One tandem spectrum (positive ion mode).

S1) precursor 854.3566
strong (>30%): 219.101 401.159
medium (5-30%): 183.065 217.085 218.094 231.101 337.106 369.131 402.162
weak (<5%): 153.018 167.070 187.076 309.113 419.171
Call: C44H56NO16+; most likely C22H26O8 as [2M+NH4]+. No structure assigned. This ion alone may not settle the call. RT 9.4 min.
Peak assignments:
m/z 419.171 C22H27O8+
m/z 401.159 C22H25O7+
m/z 369.131 C21H21O6+
m/z 337.106 C20H17O5+
m/z 309.113 C19H17O4+
m/z 231.101 C14H15O3+
m/z 219.101 C13H15O3+
m/z 218.094 C13H14O3+•
m/z 217.085 C13H13O3+
m/z 187.076 C12H11O2+
m/z 183.065 C9H11O4+
m/z 167.070 C9H11O3+
m/z 153.018 C7H5O4+

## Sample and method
The study covers: Bacteria, Fungi
MS platform: Q Exactive Plus
Method: reverse phase LC-MS/MS, Q Exactive Plus
Material: wood shavings extract
Extract: 50% methanol soak
Study: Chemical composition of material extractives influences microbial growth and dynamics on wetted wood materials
